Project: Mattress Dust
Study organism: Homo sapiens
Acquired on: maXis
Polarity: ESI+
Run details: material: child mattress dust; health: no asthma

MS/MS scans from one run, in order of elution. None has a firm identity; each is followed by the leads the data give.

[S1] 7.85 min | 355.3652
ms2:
  - {mz: 296.2932, intensity: 1.000, annotation: "C19H38NO+ loss of C3H9N"}
  - {mz: 297.2934, intensity: 0.157, annotation: "C18H37N2O+ loss of C4H10"}
[M]+ of C22H47N2O; a weak lead is 3-(hexadecanoylamino)propyl-trimethylazanium, CCCCCCCCCCCCCCCC(=O)NCCC[N+](C)(C)C or something close to it.
Chance of each structure for C22H47N2O [M]+: 3-(hexadecanoylamino)propyl-trimethylazanium, CCCCCCCCCCCCCCCC(=O)NCCC[N+](C)(C)C (0.51) | other (0.49)

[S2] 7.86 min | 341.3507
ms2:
  - {mz: 296.2928, intensity: 1.000, annotation: "C19H38NO+ loss of C2H7N"}
  - {mz: 297.2939, intensity: 0.230}
  - {mz: 341.3492, intensity: 0.100, annotation: "C21H45N2O+ precursor"}
[M+H]+ of C21H44N2O; probably N-[3-(dimethylamino)propyl]hexadecanamide, CCCCCCCCCCCCCCCC(=O)NCCCN(C)C or a near isomer. Class: Fatty Acyls.
Chance of each structure for C21H44N2O [M+H]+: N-[3-(dimethylamino)propyl]hexadecanamide, CCCCCCCCCCCCCCCC(=O)NCCCN(C)C (0.74) | other (0.26)

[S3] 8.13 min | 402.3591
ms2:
  - {mz: 283.2639, intensity: 1.000, annotation: "C18H35O2+"}
  - {mz: 284.2653, intensity: 0.388}
  - {mz: 402.3563, intensity: 0.108, annotation: "C23H48NO4+ precursor"}
[M]+ of C23H48NO4; probably 2-hexadecanoyloxyethyl-bis(2-hydroxyethyl)-methylazanium, CCCCCCCCCCCCCCCC(=O)OCC[N+](C)(CCO)CCO or a near isomer.
Chance of each structure: 2-hexadecanoyloxyethyl-bis(2-hydroxyethyl)-methylazanium, CCCCCCCCCCCCCCCC(=O)OCC[N+](C)(CCO)CCO as [M]+ (0.70) | 2-[2-[2-(methylamino)ethoxy]ethoxy]ethyl hexadecanoate, CCCCCCCCCCCCCCCC(=O)OCCOCCOCCNC as [M+H]+ (0.03) | other (0.27)

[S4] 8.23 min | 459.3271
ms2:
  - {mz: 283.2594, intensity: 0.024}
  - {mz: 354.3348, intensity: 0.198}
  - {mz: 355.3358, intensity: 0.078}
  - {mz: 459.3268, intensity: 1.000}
Ion formula probably C25H47O7+. This ion alone may not settle the call.

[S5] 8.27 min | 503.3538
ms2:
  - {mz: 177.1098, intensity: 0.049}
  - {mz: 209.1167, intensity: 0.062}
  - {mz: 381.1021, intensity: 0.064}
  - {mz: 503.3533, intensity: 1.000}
Ion formula probably C25H52NaO8+. This ion alone may not settle the call.

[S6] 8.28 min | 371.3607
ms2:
  - {mz: 283.2609, intensity: 0.049, annotation: "C18H35O2+ loss of C4H12N2"}
  - {mz: 310.3079, intensity: 1.000, annotation: "C20H40NO+ loss of C2H7NO"}
  - {mz: 311.3105, intensity: 0.224}
  - {mz: 312.3156, intensity: 0.043}
  - {mz: 354.3338, intensity: 0.202, annotation: "C22H44NO2+ loss of NH3"}
  - {mz: 355.3397, intensity: 0.048}
  - {mz: 371.3615, intensity: 0.048, annotation: "C22H47N2O2+ precursor"}
Likely formula C22H46N2O2 ([M+H]+, ion C22H47N2O2+).
Chance of each structure for C22H46N2O2 [M+H]+: N-[2-(2-hydroxyethylamino)ethyl]octadecanamide, CCCCCCCCCCCCCCCCCC(=O)NCCNCCO (0.30) | N-(2-aminoethyl)-N-(2-hydroxyethyl)octadecanamide, CCCCCCCCCCCCCCCCCC(=O)N(CCN)CCO (0.03) | other (0.67)

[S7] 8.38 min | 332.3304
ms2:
  - {mz: 91.0560, intensity: 0.203, annotation: "C7H7+"}
  - {mz: 240.2674, intensity: 1.000, annotation: "C16H34N+ loss of C7H8"}
  - {mz: 241.2699, intensity: 0.149}
  - {mz: 332.3296, intensity: 0.828, annotation: "C23H42N+ precursor"}
[M]+ of C23H42N; a weak lead is dodecyl-[(4-ethylphenyl)methyl]-dimethylazanium, CCCCCCCCCCCC[N+](C)(C)Cc1ccc(CC)cc1 or something close to it. This scan alone may not settle the call.
Chance of each structure for C23H42N [M]+: dodecyl-[(4-ethylphenyl)methyl]-dimethylazanium, CCCCCCCCCCCC[N+](C)(C)Cc1ccc(CC)cc1 (0.54) | other (0.46)

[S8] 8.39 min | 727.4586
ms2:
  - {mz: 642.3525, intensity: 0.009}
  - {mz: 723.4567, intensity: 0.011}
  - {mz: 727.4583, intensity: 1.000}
The ion is C37H68NaO12+. This ion alone may not settle the call.

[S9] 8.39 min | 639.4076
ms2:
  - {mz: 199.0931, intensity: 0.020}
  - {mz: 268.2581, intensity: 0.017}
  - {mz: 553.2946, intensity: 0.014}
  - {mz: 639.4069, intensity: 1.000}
Ion formula probably C35H59O10+. This scan alone may not settle the call.

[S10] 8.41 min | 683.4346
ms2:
  - {mz: 247.2040, intensity: 0.005, annotation: "C17H27O+"}
  - {mz: 291.2344, intensity: 0.008, annotation: "C19H31O2+"}
  - {mz: 419.2211, intensity: 0.006}
  - {mz: 597.3243, intensity: 0.008, annotation: "C31H49O11+ loss of C6H14"}
  - {mz: 683.4349, intensity: 1.000, annotation: "C37H63O11+ precursor"}
Tentatively Dereplicator Identification - 26-deoxylaidlomycin, CCC(=O)OC(C(C)C(=O)O)C(C)C1OC2(CCC(C)(C3CCC(C)(C4OC(C5OC(C)(O)C(C)CC5C)CC4C)O3)O2)CC(O)C1C (C37H62O11, [M+H]+). This scan alone may not settle the call.
Chance of each structure for C37H62O11 [M+H]+: Dereplicator Identification - 26-deoxylaidlomycin, CCC(=O)OC(C(C)C(=O)O)C(C)C1OC2(CCC(C)(C3CCC(C)(C4OC(C5OC(C)(O)C(C)CC5C)CC4C)O3)O2)CC(O)C1C (0.58) | CCC(=O)OC(C(C)C(=O)O)C(C)C1OC2(CCC1C)CCC(C)(C1CCC(C)(C3OC(C4OC(O)(CO)C(C)CC4C)CC3C)O1)O2 (in silico) (0.03) | other (0.39)

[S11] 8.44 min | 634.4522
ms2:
  - {mz: 121.0661, intensity: 0.230, annotation: "C8H9O+"}
  - {mz: 133.0865, intensity: 0.618, annotation: "C6H13O3+"}
  - {mz: 147.0799, intensity: 0.230, annotation: "C10H11O+"}
  - {mz: 165.0918, intensity: 0.285, annotation: "C10H13O2+"}
  - {mz: 177.1105, intensity: 0.341, annotation: "C8H17O4+"}
  - {mz: 247.2038, intensity: 0.877, annotation: "C17H27O+"}
  - {mz: 291.2306, intensity: 1.000, annotation: "C19H31O2+"}
  - {mz: 292.2347, intensity: 0.290}
  - {mz: 617.4207, intensity: 0.205, annotation: "C33H61O10+ loss of NH3"}
  - {mz: 634.4509, intensity: 0.227, annotation: "C33H64NO10+ precursor"}
Tentatively Nonoxynol-9, CCCCCCCCCc1ccc(OCCOCCOCCOCCOCCOCCOCCOCCOCCO)cc1 (C33H60O10, [M+NH4]+). Class: Phenol ethers.
Chance of each structure for C33H60O10 [M+NH4]+: Nonoxynol-9, CCCCCCCCCc1ccc(OCCOCCOCCOCCOCCOCCOCCOCCOCCO)cc1 (0.53) | CCC(C)CCC(CC)c1ccc(OCCOCCOCCOCCOCCOCCOCCOCCOCCO)cc1 (0.07) | CCC(C)CC(C)(CC)c1ccc(OCCOCCOCCOCCOCCOCCOCCOCCOCCO)cc1 (0.06) | CCCCCCC(C)(C)c1ccc(OCCOCCOCCOCCOCCOCCOCCOCCOCCO)cc1 (0.05) | other (0.29)

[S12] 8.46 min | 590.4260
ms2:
  - {mz: 121.0657, intensity: 0.307, annotation: "C8H9O+"}
  - {mz: 133.0869, intensity: 0.708}
  - {mz: 147.0797, intensity: 0.281, annotation: "C10H11O+"}
  - {mz: 165.0908, intensity: 0.367, annotation: "C10H13O2+"}
  - {mz: 177.1105, intensity: 0.615}
  - {mz: 247.2045, intensity: 0.882, annotation: "C17H27O+"}
  - {mz: 248.2094, intensity: 0.248}
  - {mz: 291.2305, intensity: 1.000, annotation: "C19H31O2+"}
  - {mz: 292.2321, intensity: 0.293}
  - {mz: 573.3994, intensity: 0.204, annotation: "C31H57O9+ loss of NH3"}
[M+NH4]+ of C31H56O9; a weak lead is CCCCCCCCCc1ccc(OCCOCCOCCOCCOCCOCCOCCOCCO)cc1 or something close to it. Class: Benzene and substituted derivatives.
Chance of each structure for C31H56O9 [M+NH4]+: CCCCCCC(C)(C)c1ccc(OCCOCCOCCOCCOCCOCCOCCOCCO)cc1 (0.19) | CCCCCCCCCc1ccc(OCCOCCOCCOCCOCCOCCOCCOCCO)cc1 (0.19) | other (0.62)

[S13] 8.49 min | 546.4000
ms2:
  - {mz: 121.0648, intensity: 0.349, annotation: "C8H9O+"}
  - {mz: 133.0864, intensity: 0.750}
  - {mz: 147.0813, intensity: 0.258, annotation: "C10H11O+"}
  - {mz: 165.0903, intensity: 0.411, annotation: "C10H13O2+"}
  - {mz: 177.1125, intensity: 0.264}
  - {mz: 209.1176, intensity: 0.221, annotation: "C12H17O3+"}
  - {mz: 247.2051, intensity: 0.999, annotation: "C17H27O+"}
  - {mz: 248.2090, intensity: 0.213}
  - {mz: 291.2302, intensity: 1.000, annotation: "C19H31O2+"}
  - {mz: 403.2311, intensity: 0.306, annotation: "C20H35O8+"}
[M+NH4]+ of C29H52O8; a weak lead is CCCCCCCCCc1ccc(OCCOCCOCCOCCOCCOCCOCCO)cc1 or something close to it.
Chance of each structure for C29H52O8 [M+NH4]+: CCCCCCCCCc1ccc(OCCOCCOCCOCCOCCOCCOCCO)cc1 (0.21) | CCCCCCC(C)(C)c1ccc(OCCOCCOCCOCCOCCOCCOCCO)cc1 (0.17) | other (0.62)

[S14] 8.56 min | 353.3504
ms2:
  - {mz: 121.0653, intensity: 0.013, annotation: "C8H9O+"}
  - {mz: 141.0994, intensity: 0.014}
  - {mz: 309.3233, intensity: 0.029, annotation: "C20H41N2+ loss of C2H4O"}
  - {mz: 310.3269, intensity: 0.021}
  - {mz: 324.3230, intensity: 0.122, annotation: "C21H42NO+ loss of CH3N"}
  - {mz: 325.3261, intensity: 0.022}
  - {mz: 338.3360, intensity: 0.027}
  - {mz: 353.3503, intensity: 1.000, annotation: "C22H45N2O+ precursor"}
Likely formula C22H44N2O ([M+H]+, ion C22H45N2O+).
Chance of each structure: 2-(2-heptadecyl-4,5-dihydroimidazol-1-yl)ethanol, CCCCCCCCCCCCCCCCCC1=NCCN1CCO as [M+H]+ (0.43) | CCCCCCCCCCCCCCCC1=NCC[N+]1(CC)CCO as [M]+ (0.04) | other (0.53)

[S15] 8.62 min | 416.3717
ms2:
  - {mz: 283.2621, intensity: 1.000, annotation: "C18H35O2+"}
  - {mz: 284.2649, intensity: 0.191}
  - {mz: 297.2777, intensity: 0.072, annotation: "C19H37O2+"}
  - {mz: 416.3706, intensity: 0.079, annotation: "C24H50NO4+ precursor"}
Ion formula probably C24H50NO4+.

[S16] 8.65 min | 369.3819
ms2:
  - {mz: 324.3242, intensity: 1.000, annotation: "C21H42NO+ loss of C2H7N"}
  - {mz: 325.3259, intensity: 0.212}
  - {mz: 326.3289, intensity: 0.050}
  - {mz: 350.3385, intensity: 0.049}
  - {mz: 369.3802, intensity: 0.193, annotation: "C23H49N2O+ precursor"}
[M+H]+ of C23H48N2O; probably Stearamidopropyl dimethylamine, CCCCCCCCCCCCCCCCCC(=O)NCCCN(C)C or a near isomer. Class: Fatty Acyls.
Chance of each structure for C23H48N2O [M+H]+: Stearamidopropyl dimethylamine, CCCCCCCCCCCCCCCCCC(=O)NCCCN(C)C (0.80) | other (0.20)

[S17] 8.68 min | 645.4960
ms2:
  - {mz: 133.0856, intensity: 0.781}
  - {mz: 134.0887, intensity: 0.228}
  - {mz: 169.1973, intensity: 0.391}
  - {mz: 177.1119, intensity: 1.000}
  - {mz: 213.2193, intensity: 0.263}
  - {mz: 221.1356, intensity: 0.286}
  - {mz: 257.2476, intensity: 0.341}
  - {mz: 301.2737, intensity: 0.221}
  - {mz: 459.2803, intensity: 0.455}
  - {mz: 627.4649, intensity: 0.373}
Candidate ion formulas, none certain: C37H65N4O5+ (score 0.39, explains 85%); C34H69N4O5S+ (score 0.14, explains 91%). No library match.

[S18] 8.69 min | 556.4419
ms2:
  - {mz: 133.0861, intensity: 1.000, annotation: "C6H13O3+"}
  - {mz: 169.1945, intensity: 0.231, annotation: "C12H25+"}
  - {mz: 177.1114, intensity: 0.701, annotation: "C8H17O4+"}
  - {mz: 221.1364, intensity: 0.149, annotation: "C10H21O5+"}
  - {mz: 257.2463, intensity: 0.280, annotation: "C16H33O2+"}
  - {mz: 265.1658, intensity: 0.115, annotation: "C12H25O6+"}
  - {mz: 301.2715, intensity: 0.143, annotation: "C18H37O3+"}
  - {mz: 371.2249, intensity: 0.313, annotation: "C16H35O9+"}
  - {mz: 539.4151, intensity: 0.259, annotation: "C28H59O9+ loss of NH3"}
  - {mz: 556.4445, intensity: 0.122, annotation: "C28H62NO9+ precursor"}
[M+NH4]+ of C28H58O9; a weak lead is Octaethylene glycol monododecyl ether, CCCCCCCCCCCCOCCOCCOCCOCCOCCOCCOCCOCCO or something close to it. Class: Organooxygen compounds.
Chance of each structure for C28H58O9 [M+NH4]+: Octaethylene glycol monododecyl ether, CCCCCCCCCCCCOCCOCCOCCOCCOCCOCCOCCOCCO (0.60) | other (0.40)

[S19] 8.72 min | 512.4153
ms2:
  - {mz: 133.0865, intensity: 1.000, annotation: "C6H13O3+"}
  - {mz: 169.1942, intensity: 0.231, annotation: "C12H25+"}
  - {mz: 177.1125, intensity: 0.701, annotation: "C8H17O4+"}
  - {mz: 178.1147, intensity: 0.141}
  - {mz: 213.2208, intensity: 0.183, annotation: "C14H29O+"}
  - {mz: 257.2443, intensity: 0.201, annotation: "C16H33O2+"}
  - {mz: 283.1721, intensity: 0.204, annotation: "C12H27O7+"}
  - {mz: 327.1988, intensity: 0.386, annotation: "C14H31O8+"}
  - {mz: 495.3862, intensity: 0.270, annotation: "C26H55O8+ loss of NH3"}
  - {mz: 496.3901, intensity: 0.175}
[M+NH4]+ of C26H54O8; a weak lead is Dodecylheptaglycol, CCCCCCCCCCCCOCCOCCOCCOCCOCCOCCOCCO or something close to it.
Chance of each structure for C26H54O8 [M+NH4]+: Dodecylheptaglycol, CCCCCCCCCCCCOCCOCCOCCOCCOCCOCCOCCO (0.64) | other (0.36)

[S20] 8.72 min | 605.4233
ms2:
  - {mz: 133.0863, intensity: 0.037, annotation: "C6H13O3+"}
  - {mz: 177.1091, intensity: 0.040}
  - {mz: 261.2191, intensity: 0.025}
  - {mz: 305.2472, intensity: 0.024}
  - {mz: 306.2495, intensity: 0.025}
  - {mz: 603.8753, intensity: 0.037}
  - {mz: 605.4222, intensity: 1.000, annotation: "C30H62NaO10+ precursor"}
Ion formula probably C30H62NaO10+.

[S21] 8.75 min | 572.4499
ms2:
  - {mz: 133.0860, intensity: 0.049}
  - {mz: 215.1264, intensity: 0.886, annotation: "C11H19O4+"}
  - {mz: 216.1291, intensity: 0.116}
  - {mz: 283.2611, intensity: 1.000, annotation: "C18H35O2+"}
  - {mz: 284.2632, intensity: 0.190}
  - {mz: 572.4447, intensity: 0.173}
Ion formula probably C32H62NO7+.
Chance of each structure for C32H62NO7 [M]+: CCCCCCCCCCCCCCCC(=O)OCC[N+](C)(CCO)CCOC(=O)CCCCCCCC(=O)O (in silico) (0.14) | other (0.86)

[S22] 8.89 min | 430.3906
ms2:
  - {mz: 311.2953, intensity: 1.000, annotation: "C20H39O2+"}
  - {mz: 312.2969, intensity: 0.335}
  - {mz: 430.3887, intensity: 0.133, annotation: "C25H52NO4+ precursor"}
[M]+ of C25H52NO4; a weak lead is bis(2-hydroxyethyl)-methyl-(2-octadecanoyloxyethyl)azanium, CCCCCCCCCCCCCCCCCC(=O)OCC[N+](C)(CCO)CCO or something close to it.
Chance of each structure: bis(2-hydroxyethyl)-methyl-(2-octadecanoyloxyethyl)azanium, CCCCCCCCCCCCCCCCCC(=O)OCC[N+](C)(CCO)CCO as [M]+ (0.62) | 2-(2-prop-2-enoxyethoxy)ethyl octadecanoate, C=CCOCCOCCOC(=O)CCCCCCCCCCCCCCCCC as [M+NH4]+ (0.04) | 2-[2-[2-(methylamino)ethoxy]ethoxy]ethyl octadecanoate, CCCCCCCCCCCCCCCCCC(=O)OCCOCCOCCNC as [M+H]+ (0.03) | other (0.31)

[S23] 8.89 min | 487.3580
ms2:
  - {mz: 282.2783, intensity: 0.027}
  - {mz: 311.2924, intensity: 0.105, annotation: "C20H39O2+"}
  - {mz: 312.2969, intensity: 0.035}
  - {mz: 430.3798, intensity: 0.043}
  - {mz: 487.3593, intensity: 1.000, annotation: "C25H52NaO7+ precursor"}
Likely formula C25H52O7 ([M+Na]+, ion C25H52NaO7+). This ion alone may not settle the call.

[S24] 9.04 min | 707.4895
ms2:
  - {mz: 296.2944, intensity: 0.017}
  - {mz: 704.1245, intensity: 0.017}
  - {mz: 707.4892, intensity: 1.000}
Ion formula probably C35H72NaO12+. This ion alone may not settle the call.

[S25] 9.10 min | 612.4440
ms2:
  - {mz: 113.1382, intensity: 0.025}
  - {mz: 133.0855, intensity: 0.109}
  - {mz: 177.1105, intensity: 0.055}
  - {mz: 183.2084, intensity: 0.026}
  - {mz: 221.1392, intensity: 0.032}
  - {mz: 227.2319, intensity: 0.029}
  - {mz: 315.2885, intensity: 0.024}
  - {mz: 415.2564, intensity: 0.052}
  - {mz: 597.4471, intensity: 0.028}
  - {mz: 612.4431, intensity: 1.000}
Candidate ion formulas, none certain: C32H63NNaO8+ (score 0.09, explains 63%); C34H62NO8+ (score 0.09, explains 63%). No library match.

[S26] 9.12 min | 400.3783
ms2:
  - {mz: 311.2932, intensity: 1.000, annotation: "C20H39O2+ loss of C4H11NO"}
  - {mz: 312.2957, intensity: 0.216}
  - {mz: 341.3036, intensity: 0.447, annotation: "C21H41O3+ loss of C3H9N"}
  - {mz: 342.3066, intensity: 0.078}
  - {mz: 400.3776, intensity: 0.921, annotation: "C24H50NO3+ precursor"}
Likely formula C24H50NO3 ([M]+, ion C24H50NO3+).

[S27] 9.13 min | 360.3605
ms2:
  - {mz: 91.0556, intensity: 0.071, annotation: "C7H7+"}
  - {mz: 268.2989, intensity: 0.803, annotation: "C18H38N+ loss of C7H8"}
  - {mz: 269.3010, intensity: 0.109}
  - {mz: 270.3051, intensity: 0.042}
  - {mz: 310.3411, intensity: 0.050}
  - {mz: 340.3530, intensity: 0.077}
  - {mz: 360.3609, intensity: 1.000, annotation: "C25H46N+ precursor"}
[M]+ of C25H46N; a weak lead is Cetalkonium, CCCCCCCCCCCCCCCC[N+](C)(C)Cc1ccccc1 or something close to it. This scan alone may not settle the call.
Chance of each structure: Cetalkonium, CCCCCCCCCCCCCCCC[N+](C)(C)Cc1ccccc1 as [M]+ (0.61) | benzyl-diethyl-tetradecylazanium, CCCCCCCCCCCCCC[N+](CC)(CC)Cc1ccccc1 as [M]+ (0.05) | N-benzyloctadecan-1-amine, CCCCCCCCCCCCCCCCCCNCc1ccccc1 as [M+H]+ (0.03) | other (0.31)

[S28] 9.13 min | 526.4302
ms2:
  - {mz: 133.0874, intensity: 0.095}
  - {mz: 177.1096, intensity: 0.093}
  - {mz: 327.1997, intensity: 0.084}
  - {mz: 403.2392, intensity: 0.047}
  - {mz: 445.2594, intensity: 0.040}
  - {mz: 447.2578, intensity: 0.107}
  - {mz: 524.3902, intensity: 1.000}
The ion is C27H60NO8+. This scan alone may not settle the call. Some main peaks are unassigned, so the spectrum may be mixed.

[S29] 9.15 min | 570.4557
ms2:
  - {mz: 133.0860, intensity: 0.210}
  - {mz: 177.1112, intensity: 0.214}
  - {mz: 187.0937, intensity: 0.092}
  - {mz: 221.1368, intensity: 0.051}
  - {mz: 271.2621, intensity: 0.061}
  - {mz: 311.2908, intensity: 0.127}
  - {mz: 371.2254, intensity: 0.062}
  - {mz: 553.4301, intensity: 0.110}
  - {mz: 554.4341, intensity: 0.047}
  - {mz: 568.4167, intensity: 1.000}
Likely formula C29H60O9 ([M+NH4]+, ion C29H64NO9+).

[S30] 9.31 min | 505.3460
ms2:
  - {mz: 215.0889, intensity: 0.128}
  - {mz: 419.2354, intensity: 0.146, annotation: "C22H36NaO6+ loss of C6H14"}
  - {mz: 505.3424, intensity: 1.000}
Ion formula probably C28H50NaO6+. This scan alone may not settle the call.
